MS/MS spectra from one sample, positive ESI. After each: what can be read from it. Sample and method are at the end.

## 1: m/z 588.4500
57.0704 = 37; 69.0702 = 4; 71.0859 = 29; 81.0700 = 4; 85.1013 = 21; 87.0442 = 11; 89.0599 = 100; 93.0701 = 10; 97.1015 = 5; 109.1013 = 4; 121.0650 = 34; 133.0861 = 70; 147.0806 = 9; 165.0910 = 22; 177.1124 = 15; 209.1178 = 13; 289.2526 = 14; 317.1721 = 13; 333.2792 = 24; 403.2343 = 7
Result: Tentatively CCCCCCCCCCCCc1ccc(OCCOCCOCCOCCOCCOCCOCCO)cc1 or a related isomer (C32H58O8, [M+NH4]+). (p = 0.52). It comes off at 7.8 min.
Ranked candidates for C32H58O8 [M+NH4]+: CCCCCCCCCCCCc1ccc(OCCOCCOCCOCCOCCOCCOCCO)cc1 (0.09); CCCCCCCCCCC(C)c1ccc(OCCOCCOCCOCCOCCOCCOCCO)cc1 (in silico) (0.03); none of these (0.88)
Peaks: 57.0704 = C4H9+; 69.0702 = C5H9+; 71.0859 = C5H11+; 81.0700 = C6H9+; 85.1013 = C6H13+; 87.0442 = C4H7O2+; 93.0701 = C7H9+; 97.1015 = C7H13+; 109.1013 = C8H13+; 121.0650 = C8H9O+; 147.0806 = C10H11O+; 165.0910 = C10H13O2+; 209.1178 = C12H17O3+; 289.2526 = C20H33O+; 403.2343 = C20H35O8+

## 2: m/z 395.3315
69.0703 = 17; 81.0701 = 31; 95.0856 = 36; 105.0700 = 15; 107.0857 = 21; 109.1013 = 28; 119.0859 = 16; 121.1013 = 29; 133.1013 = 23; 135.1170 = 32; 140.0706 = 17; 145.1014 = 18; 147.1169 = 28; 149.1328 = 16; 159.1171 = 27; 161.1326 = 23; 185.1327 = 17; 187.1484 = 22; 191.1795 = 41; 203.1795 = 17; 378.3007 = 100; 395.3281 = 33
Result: Small ions: 161.1326 C12H17+, 159.1171 C12H15+, 149.1328 C11H17+, 147.1169 C11H15+, 145.1014 C11H13+, 140.0706 C7H10NO2+, 135.1170 C10H15+, 119.0859 C9H11+, 109.1013 C8H13+, 107.0857 C8H11+, 105.0700 C8H9+, 95.0856 C7H11+, 81.0701 C6H9+, 69.0703 C5H9+. It comes off at 7.8 min.

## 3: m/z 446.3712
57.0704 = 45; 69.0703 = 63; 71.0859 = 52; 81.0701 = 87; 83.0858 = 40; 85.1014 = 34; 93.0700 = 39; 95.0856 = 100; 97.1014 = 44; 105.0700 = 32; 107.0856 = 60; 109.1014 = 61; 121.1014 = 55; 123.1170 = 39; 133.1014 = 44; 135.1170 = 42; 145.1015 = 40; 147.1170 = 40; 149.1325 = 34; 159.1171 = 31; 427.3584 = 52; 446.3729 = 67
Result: Small ions: 159.1171 C12H15+, 149.1325 C11H17+, 147.1170 C11H15+, 145.1015 C11H13+, 135.1170 C10H15+, 123.1170 C9H15+, 109.1014 C8H13+, 107.0856 C8H11+, 105.0700 C8H9+, 97.1014 C7H13+, 95.0856 C7H11+, 93.0700 C7H9+, 85.1014 C6H13+, 83.0858 C6H11+, 81.0701 C6H9+, 71.0859 C5H11+, 69.0703 C5H9+, 57.0704 C4H9+. It comes off at 7.8 min.

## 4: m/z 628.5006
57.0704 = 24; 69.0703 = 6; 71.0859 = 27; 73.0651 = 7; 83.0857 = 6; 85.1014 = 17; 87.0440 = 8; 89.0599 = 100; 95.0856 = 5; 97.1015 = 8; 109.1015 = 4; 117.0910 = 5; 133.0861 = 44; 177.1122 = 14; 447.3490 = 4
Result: Likely formula C32H66O10 ([M+NH4]+, ion C32H70NO10+). Likely class: Organooxygen compounds. (p = 0.97). It comes off at 7.8 min.
Ranked candidates for C32H66O10 [M+NH4]+: CCCCCCCCCCCCCCOCCOCCOCCOCCOCCOCCOCCOCCOCCO (0.30); none of these (0.70)
Peaks: 57.0704 = C4H9+; 69.0703 = C5H9+; 71.0859 = C5H11+; 73.0651 = C4H9O+; 83.0857 = C6H11+; 85.1014 = C6H13+; 87.0440 = C4H7O2+; 89.0599 = C4H9O2+; 95.0856 = C7H11+; 97.1015 = C7H13+; 109.1015 = C8H13+; 117.0910 = C6H13O2+; 177.1122 = C8H17O4+

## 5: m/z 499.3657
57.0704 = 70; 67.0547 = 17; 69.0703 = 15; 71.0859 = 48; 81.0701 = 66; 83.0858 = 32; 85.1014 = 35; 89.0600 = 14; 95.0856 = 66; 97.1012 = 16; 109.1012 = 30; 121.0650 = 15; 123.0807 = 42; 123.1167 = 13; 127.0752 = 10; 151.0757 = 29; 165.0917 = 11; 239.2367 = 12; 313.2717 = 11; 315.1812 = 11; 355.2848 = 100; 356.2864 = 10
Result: Ranked ion formulas (unconfirmed): C27H52N2O4P+ (94% of fragment height). Small ions: 165.0917 C10H13O2+, 127.0752 C7H11O2+, 123.1167 C9H15+, 123.0807 C8H11O+, 121.0650 C8H9O+, 109.1012 C8H13+, 97.1012 C7H13+, 95.0856 C7H11+, 89.0600 C4H9O2+, 85.1014 C6H13+, 83.0858 C6H11+, 81.0701 C6H9+, 71.0859 C5H11+, 69.0703 C5H9+, 67.0547 C5H7+, 57.0704 C4H9+. It comes off at 7.8 min.

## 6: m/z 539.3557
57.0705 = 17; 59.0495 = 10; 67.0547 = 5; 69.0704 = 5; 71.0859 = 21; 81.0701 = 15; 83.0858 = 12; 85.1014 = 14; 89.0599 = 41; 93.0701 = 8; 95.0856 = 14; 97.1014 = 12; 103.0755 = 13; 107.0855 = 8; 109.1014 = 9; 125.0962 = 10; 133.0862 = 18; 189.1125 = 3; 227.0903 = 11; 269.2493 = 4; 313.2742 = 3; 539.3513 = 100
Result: Ranked ion formulas (unconfirmed): C30H51O8+ (92% of fragment height). Small ions: 109.1014 C8H13+, 107.0855 C8H11+, 103.0755 C5H11O2+, 97.1014 C7H13+, 95.0856 C7H11+, 93.0701 C7H9+, 89.0599 C4H9O2+, 85.1014 C6H13+, 83.0858 C6H11+, 81.0701 C6H9+, 71.0859 C5H11+, 69.0704 C5H9+, 67.0547 C5H7+, 59.0495 C3H7O+, 57.0705 C4H9+. It comes off at 7.9 min.

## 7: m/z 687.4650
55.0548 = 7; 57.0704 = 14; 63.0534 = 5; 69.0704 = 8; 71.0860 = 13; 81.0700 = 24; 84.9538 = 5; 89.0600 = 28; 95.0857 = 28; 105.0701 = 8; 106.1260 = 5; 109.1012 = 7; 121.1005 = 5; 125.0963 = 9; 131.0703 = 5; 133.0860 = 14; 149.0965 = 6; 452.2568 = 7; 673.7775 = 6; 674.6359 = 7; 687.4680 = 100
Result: Ranked ion formulas (unconfirmed): C37H67O11+ (73% of fragment height). Small ions: 149.0965 C10H13O+, 131.0703 C6H11O3+, 109.1012 C8H13+, 105.0701 C8H9+, 95.0857 C7H11+, 89.0600 C4H9O2+, 81.0700 C6H9+, 71.0860 C5H11+, 69.0704 C5H9+, 57.0704 C4H9+, 55.0548 C4H7+. It comes off at 7.9 min.

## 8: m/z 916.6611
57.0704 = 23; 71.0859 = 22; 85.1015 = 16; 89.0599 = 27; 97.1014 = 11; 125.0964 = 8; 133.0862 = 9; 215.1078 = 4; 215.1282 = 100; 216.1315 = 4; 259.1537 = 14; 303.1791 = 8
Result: Small ions: 97.1014 C7H13+, 89.0599 C4H9O2+, 85.1015 C6H13+, 71.0859 C5H11+, 57.0704 C4H9+. It comes off at 7.9 min.

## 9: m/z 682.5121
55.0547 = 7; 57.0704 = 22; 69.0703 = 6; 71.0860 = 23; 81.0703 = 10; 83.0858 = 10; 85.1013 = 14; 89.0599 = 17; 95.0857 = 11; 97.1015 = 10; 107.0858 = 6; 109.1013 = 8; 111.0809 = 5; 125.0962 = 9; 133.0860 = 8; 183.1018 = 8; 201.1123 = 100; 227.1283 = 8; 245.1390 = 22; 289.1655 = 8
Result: Best ion formula, uncertain: C35H72NO11+. (p = 0.58). It comes off at 7.9 min.
Peaks: 55.0547 = C4H7+; 57.0704 = C4H9+; 69.0703 = C5H9+; 71.0860 = C5H11+; 81.0703 = C6H9+; 83.0858 = C6H11+; 85.1013 = C6H13+; 89.0599 = C4H9O2+; 95.0857 = C7H11+; 97.1015 = C7H13+; 107.0858 = C8H11+; 109.1013 = C8H13+; 111.0809 = C7H11O+; 183.1018 = C10H15O3+; 201.1123 = C10H17O4+; 227.1283 = C12H19O4+; 245.1390 = C12H21O5+; 289.1655 = C14H25O6+

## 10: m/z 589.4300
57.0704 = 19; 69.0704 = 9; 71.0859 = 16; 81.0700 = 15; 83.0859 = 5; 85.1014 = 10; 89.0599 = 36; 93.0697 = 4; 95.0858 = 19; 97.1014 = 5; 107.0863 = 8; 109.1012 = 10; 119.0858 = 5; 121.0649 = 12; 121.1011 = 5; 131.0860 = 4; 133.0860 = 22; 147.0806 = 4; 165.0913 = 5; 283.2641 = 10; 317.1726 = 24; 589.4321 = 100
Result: Small ions: 131.0860 C10H11+, 121.0649 C8H9O+, 119.0858 C9H11+, 109.1012 C8H13+, 107.0863 C8H11+, 97.1014 C7H13+, 95.0858 C7H11+, 93.0697 C7H9+, 89.0599 C4H9O2+, 85.1014 C6H13+, 83.0859 C6H11+, 81.0700 C6H9+, 71.0859 C5H11+, 69.0704 C5H9+, 57.0704 C4H9+. It comes off at 7.9 min.

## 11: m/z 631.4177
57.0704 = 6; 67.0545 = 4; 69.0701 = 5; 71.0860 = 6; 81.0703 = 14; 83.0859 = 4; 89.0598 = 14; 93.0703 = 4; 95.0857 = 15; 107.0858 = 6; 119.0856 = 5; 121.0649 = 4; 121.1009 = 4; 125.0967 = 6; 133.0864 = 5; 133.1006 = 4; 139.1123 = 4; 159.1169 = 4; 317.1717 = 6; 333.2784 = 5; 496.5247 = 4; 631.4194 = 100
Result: Ranked ion formulas (unconfirmed): C35H60NaO8+ (96% of fragment height); C37H59O8+ (91% of fragment height). Small ions: 159.1169 C12H15+, 139.1123 C9H15O+, 121.0649 C8H9O+, 119.0856 C9H11+, 107.0858 C8H11+, 95.0857 C7H11+, 93.0703 C7H9+, 89.0598 C4H9O2+, 83.0859 C6H11+, 81.0703 C6H9+, 71.0860 C5H11+, 69.0701 C5H9+, 67.0545 C5H7+, 57.0704 C4H9+. It comes off at 7.9 min.

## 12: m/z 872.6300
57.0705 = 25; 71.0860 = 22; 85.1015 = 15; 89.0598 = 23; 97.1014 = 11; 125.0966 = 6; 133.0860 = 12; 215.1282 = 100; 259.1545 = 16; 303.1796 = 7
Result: Best ion formula, uncertain: C44H90NO15+. This ion alone may not settle the call. (p = 0.69). It comes off at 7.9 min.
Peaks: 57.0705 = C4H9+; 71.0860 = C5H11+; 85.1015 = C6H13+; 89.0598 = C4H9O2+; 97.1014 = C7H13+; 215.1282 = C11H19O4+; 259.1545 = C13H23O5+; 303.1796 = C15H27O6+

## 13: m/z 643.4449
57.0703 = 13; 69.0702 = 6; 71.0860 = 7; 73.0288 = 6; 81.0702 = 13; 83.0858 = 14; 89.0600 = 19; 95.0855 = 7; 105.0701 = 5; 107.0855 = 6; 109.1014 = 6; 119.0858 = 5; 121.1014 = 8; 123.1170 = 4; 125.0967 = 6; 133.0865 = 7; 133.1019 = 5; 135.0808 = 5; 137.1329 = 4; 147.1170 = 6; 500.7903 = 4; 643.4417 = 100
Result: Small ions: 147.1170 C11H15+, 137.1329 C10H17+, 135.0808 C9H11O+, 123.1170 C9H15+, 119.0858 C9H11+, 109.1014 C8H13+, 107.0855 C8H11+, 105.0701 C8H9+, 95.0855 C7H11+, 89.0600 C4H9O2+, 83.0858 C6H11+, 81.0702 C6H9+, 73.0288 C3H5O2+, 71.0860 C5H11+, 69.0702 C5H9+, 57.0703 C4H9+. It comes off at 7.9 min.

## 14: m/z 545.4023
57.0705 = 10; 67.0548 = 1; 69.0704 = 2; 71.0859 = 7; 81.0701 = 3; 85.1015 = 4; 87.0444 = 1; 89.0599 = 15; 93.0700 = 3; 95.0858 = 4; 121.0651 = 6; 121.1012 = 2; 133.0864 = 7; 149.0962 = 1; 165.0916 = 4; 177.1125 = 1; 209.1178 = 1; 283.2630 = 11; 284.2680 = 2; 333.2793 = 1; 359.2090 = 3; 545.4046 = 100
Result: Likely formula C28H58O8 ([M+Na]+, ion C28H58NaO8+). Likely class: Organooxygen compounds. This ion alone may not settle the call. (p = 0.89). It comes off at 7.9 min.
Peaks: 57.0705 = C4H9+; 67.0548 = C5H7+; 69.0704 = C5H9+; 71.0859 = C5H11+; 81.0701 = C6H9+; 85.1015 = C6H13+; 87.0444 = C4H7O2+; 93.0700 = C7H9+; 95.0858 = C7H11+; 121.0651 = C8H9O+; 149.0962 = C10H13O+; 165.0916 = C10H13O2+; 209.1178 = C12H17O3+; 283.2630 = C18H35O2+; 545.4046 = precursor

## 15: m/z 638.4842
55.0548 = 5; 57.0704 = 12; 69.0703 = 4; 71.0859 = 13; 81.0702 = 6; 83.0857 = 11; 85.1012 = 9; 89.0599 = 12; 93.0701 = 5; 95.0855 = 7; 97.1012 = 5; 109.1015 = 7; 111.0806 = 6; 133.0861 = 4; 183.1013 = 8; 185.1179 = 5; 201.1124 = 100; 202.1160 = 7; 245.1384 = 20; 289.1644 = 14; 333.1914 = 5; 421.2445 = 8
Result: Best ion formula, uncertain: C33H68NO10+. (p = 0.54). It comes off at 7.9 min.
Peaks: 55.0548 = C4H7+; 57.0704 = C4H9+; 69.0703 = C5H9+; 71.0859 = C5H11+; 81.0702 = C6H9+; 83.0857 = C6H11+; 85.1012 = C6H13+; 89.0599 = C4H9O2+; 93.0701 = C7H9+; 95.0855 = C7H11+; 97.1012 = C7H13+; 109.1015 = C8H13+; 111.0806 = C7H11O+; 183.1013 = C10H15O3+; 185.1179 = C10H17O3+; 201.1124 = C10H17O4+; 245.1384 = C12H21O5+; 289.1644 = C14H25O6+; 333.1914 = C16H29O7+

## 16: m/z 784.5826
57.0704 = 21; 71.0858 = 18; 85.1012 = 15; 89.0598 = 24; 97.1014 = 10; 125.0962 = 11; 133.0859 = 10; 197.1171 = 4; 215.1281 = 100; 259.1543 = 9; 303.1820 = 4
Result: Best ion formula, uncertain: C40H82NO13+. (p = 0.50). It comes off at 7.9 min.
Peaks: 57.0704 = C4H9+; 71.0858 = C5H11+; 85.1012 = C6H13+; 89.0598 = C4H9O2+; 97.1014 = C7H13+; 197.1171 = C11H17O3+; 215.1281 = C11H19O4+; 259.1543 = C13H23O5+

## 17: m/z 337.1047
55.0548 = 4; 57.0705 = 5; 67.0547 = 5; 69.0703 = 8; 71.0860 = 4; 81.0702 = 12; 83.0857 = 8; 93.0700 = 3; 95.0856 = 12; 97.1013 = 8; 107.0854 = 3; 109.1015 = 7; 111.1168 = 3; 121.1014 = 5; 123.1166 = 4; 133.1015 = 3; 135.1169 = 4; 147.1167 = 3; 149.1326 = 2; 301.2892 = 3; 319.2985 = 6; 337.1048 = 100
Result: Likely formula C18H18O5 ([M+Na]+, ion C18H18NaO5+). (p = 0.81). It comes off at 7.9 min.
Peaks: 55.0548 = C4H7+; 57.0705 = C4H9+; 67.0547 = C5H7+; 69.0703 = C5H9+; 71.0860 = C5H11+; 81.0702 = C6H9+; 83.0857 = C6H11+; 93.0700 = C7H9+; 95.0856 = C7H11+; 97.1013 = C7H13+; 107.0854 = C8H11+; 109.1015 = C8H13+; 135.1169 = C10H15+; 147.1167 = C11H15+; 337.1048 = precursor

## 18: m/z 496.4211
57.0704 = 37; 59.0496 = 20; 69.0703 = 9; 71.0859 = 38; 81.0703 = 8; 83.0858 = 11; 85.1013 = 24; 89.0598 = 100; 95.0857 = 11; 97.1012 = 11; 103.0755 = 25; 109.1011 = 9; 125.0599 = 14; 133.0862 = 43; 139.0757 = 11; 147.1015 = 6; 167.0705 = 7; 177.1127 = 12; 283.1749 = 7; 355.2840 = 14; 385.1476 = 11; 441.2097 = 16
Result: Tentatively 3,6,9,12,15,18-Hexaoxadotriacontan-1-ol, CCCCCCCCCCCCCCOCCOCCOCCOCCOCCOCCO or a related isomer (C26H54O7, [M+NH4]+). (p = 0.62). It comes off at 7.9 min.
Ranked candidates for C26H54O7 [M+NH4]+: 3,6,9,12,15,18-Hexaoxadotriacontan-1-ol, CCCCCCCCCCCCCCOCCOCCOCCOCCOCCOCCO (0.62); none of these (0.38)
Peaks: 57.0704 = C4H9+; 59.0496 = C3H7O+; 69.0703 = C5H9+; 71.0859 = C5H11+; 81.0703 = C6H9+; 83.0858 = C6H11+; 85.1013 = C6H13+; 95.0857 = C7H11+; 97.1012 = C7H13+; 103.0755 = C5H11O2+; 109.1011 = C8H13+; 125.0599 = C7H9O2+; 139.0757 = C8H11O2+; 147.1015 = C7H15O3+; 167.0705 = C9H11O3+; 283.1749 = C12H27O7+

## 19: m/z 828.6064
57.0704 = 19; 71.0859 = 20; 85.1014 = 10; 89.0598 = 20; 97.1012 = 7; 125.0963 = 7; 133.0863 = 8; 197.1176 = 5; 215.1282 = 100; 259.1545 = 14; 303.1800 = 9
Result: Small ions: 97.1012 C7H13+, 89.0598 C4H9O2+, 85.1014 C6H13+, 71.0859 C5H11+, 57.0704 C4H9+. It comes off at 7.9 min.

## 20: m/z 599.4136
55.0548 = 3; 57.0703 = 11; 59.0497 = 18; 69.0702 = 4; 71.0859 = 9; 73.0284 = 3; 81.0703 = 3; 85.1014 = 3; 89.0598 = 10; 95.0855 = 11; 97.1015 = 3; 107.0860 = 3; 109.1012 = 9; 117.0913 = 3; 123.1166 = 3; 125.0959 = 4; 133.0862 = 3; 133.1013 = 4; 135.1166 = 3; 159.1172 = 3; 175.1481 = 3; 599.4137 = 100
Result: Ranked ion formulas (unconfirmed): C33H59O9+ (100% of fragment height). Small ions: 159.1172 C12H15+, 135.1166 C10H15+, 123.1166 C9H15+, 117.0913 C6H13O2+, 109.1012 C8H13+, 107.0860 C8H11+, 97.1015 C7H13+, 95.0855 C7H11+, 89.0598 C4H9O2+, 85.1014 C6H13+, 81.0703 C6H9+, 73.0284 C3H5O2+, 71.0859 C5H11+, 69.0702 C5H9+, 59.0497 C3H7O+, 57.0703 C4H9+, 55.0548 C4H7+. It comes off at 7.9 min.

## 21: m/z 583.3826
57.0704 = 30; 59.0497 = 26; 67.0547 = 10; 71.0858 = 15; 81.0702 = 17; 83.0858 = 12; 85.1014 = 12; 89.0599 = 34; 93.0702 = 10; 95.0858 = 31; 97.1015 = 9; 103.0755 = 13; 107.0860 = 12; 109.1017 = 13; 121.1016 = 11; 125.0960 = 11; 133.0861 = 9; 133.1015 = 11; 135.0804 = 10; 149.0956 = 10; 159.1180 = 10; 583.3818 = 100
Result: Ranked ion formulas (unconfirmed): C32H55O9+ (96% of fragment height). Small ions: 135.0804 C9H11O+, 109.1017 C8H13+, 107.0860 C8H11+, 103.0755 C5H11O2+, 97.1015 C7H13+, 95.0858 C7H11+, 93.0702 C7H9+, 89.0599 C4H9O2+, 85.1014 C6H13+, 83.0858 C6H11+, 81.0702 C6H9+, 71.0858 C5H11+, 67.0547 C5H7+, 59.0497 C3H7O+, 57.0704 C4H9+. It comes off at 7.9 min.

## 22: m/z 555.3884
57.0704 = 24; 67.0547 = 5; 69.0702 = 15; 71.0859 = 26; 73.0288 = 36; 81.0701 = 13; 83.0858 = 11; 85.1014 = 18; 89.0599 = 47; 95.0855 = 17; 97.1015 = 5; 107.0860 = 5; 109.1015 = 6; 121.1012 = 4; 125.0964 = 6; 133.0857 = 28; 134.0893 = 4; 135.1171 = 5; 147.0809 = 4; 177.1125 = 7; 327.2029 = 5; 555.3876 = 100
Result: Ranked ion formulas (unconfirmed): C31H55O8+ (97% of fragment height). Top candidate: [M+H]+ of C31H54O8. Under C31H55O8+: fragments: 327.2029 C14H31O8+, 147.0809 C10H11O+, 135.1171 C10H15+, 109.1015 C8H13+, 107.0860 C8H11+, 97.1015 C7H13+, 95.0855 C7H11+, 85.1014 C6H13+, 83.0858 C6H11+, 81.0701 C6H9+, 73.0288 C3H5O2+, 71.0859 C5H11+, 69.0702 C5H9+, 67.0547 C5H7+, 57.0704 C4H9+. It comes off at 7.9 min.

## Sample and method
Organism or sample type: Homo sapiens
Instrument: Q Exactive
Sample metadata: method: C18 RP-UHPLC Q Exactive positive; material: feces; swab type: S3; extract: 90% methanol
Title: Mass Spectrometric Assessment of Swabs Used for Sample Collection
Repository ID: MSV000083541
